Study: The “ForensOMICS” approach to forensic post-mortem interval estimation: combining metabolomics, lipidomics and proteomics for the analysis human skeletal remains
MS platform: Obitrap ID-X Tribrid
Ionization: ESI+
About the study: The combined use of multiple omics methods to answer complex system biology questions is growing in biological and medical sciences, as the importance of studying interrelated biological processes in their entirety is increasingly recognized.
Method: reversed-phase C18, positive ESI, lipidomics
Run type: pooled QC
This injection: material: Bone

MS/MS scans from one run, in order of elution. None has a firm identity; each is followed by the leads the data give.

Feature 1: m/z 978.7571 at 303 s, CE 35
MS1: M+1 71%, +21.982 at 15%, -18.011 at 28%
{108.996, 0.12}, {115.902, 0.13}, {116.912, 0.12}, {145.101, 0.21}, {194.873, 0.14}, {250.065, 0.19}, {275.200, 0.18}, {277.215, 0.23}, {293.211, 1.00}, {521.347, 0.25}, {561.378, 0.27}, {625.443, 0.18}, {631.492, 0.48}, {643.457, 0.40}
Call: Low-mass fragments fit 145.101 C11H13+. No confident formula. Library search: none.

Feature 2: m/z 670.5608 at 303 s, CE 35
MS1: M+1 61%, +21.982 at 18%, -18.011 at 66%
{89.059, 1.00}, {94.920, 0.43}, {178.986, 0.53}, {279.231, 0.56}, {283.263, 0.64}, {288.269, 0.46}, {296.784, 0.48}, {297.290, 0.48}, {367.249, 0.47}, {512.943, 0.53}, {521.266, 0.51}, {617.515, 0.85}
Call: Ion formula probably C39H76NO7+. This scan alone may not settle the call.

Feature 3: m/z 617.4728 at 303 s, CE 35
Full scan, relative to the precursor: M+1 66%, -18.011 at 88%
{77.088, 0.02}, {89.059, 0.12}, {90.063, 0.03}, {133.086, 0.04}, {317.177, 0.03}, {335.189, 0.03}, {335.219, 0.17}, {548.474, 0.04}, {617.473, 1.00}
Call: Likely formula C36H66O6 ([M+Na]+, ion C36H66NaO6+). This ion alone may not settle the call. (p = 0.82).
Peaks:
335.219 = C18H32NaO4+
617.473 = precursor

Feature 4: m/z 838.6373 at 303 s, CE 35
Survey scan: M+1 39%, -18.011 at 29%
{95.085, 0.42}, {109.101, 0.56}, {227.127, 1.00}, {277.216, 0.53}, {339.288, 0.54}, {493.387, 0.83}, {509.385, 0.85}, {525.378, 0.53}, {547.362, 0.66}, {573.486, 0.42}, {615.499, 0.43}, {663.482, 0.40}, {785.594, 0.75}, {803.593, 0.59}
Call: Low-mass fragments fit 109.101 C8H13+, 95.085 C7H11+. No confident formula. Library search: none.

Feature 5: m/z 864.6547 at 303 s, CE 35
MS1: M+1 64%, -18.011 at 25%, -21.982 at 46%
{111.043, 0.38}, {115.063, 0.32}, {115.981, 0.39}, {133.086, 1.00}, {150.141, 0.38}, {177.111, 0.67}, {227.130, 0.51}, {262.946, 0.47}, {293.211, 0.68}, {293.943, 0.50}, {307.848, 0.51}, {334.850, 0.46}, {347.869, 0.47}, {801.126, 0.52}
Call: Low-mass fragments fit 133.086 C6H13O3+. Possible markers: 133.086 (polyethylene glycol unit). No confident formula. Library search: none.

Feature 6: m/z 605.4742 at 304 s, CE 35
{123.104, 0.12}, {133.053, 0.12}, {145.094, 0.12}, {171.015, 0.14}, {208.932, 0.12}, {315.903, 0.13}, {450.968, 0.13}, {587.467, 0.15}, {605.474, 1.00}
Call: Ion formula probably C37H65O6+. This scan alone may not settle the call.

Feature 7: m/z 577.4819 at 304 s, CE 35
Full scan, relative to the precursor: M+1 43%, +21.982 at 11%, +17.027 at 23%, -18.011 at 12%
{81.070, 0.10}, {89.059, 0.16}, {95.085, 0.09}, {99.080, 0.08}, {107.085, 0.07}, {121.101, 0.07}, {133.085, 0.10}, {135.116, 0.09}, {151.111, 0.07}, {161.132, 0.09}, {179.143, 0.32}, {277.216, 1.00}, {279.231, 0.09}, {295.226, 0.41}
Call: Ion formula probably C36H65O5+. (p = 0.63).
Peaks:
81.070 = C6H9+
95.085 = C7H11+
99.080 = C6H11O+
107.085 = C8H11+
121.101 = C9H13+
135.116 = C10H15+
151.111 = C10H15O+
161.132 = C12H17+
179.143 = C12H19O+
277.216 = C18H29O2+
279.231 = C18H31O2+
295.226 = C18H31O3+

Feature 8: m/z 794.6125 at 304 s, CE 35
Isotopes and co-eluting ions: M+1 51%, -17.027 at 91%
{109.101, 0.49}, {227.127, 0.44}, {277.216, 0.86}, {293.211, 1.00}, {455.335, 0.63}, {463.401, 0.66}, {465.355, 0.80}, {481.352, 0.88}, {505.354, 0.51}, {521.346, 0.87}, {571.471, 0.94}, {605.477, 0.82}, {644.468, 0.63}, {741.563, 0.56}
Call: Ion formula probably C46H84NO9+. This ion alone may not settle the call. (p = 0.76).
Peaks:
109.101 = C8H13+
227.127 = C12H19O4+
277.216 = C18H29O2+
293.211 = C18H29O3+
455.335 = C26H47O6+
463.401 = C29H53NO3+•
465.355 = C28H49O5+
481.352 = C28H49O6+
521.346 = C30H49O7+
571.471 = C37H63O4+
605.477 = C37H65O6+
741.563 = C46H77O7+
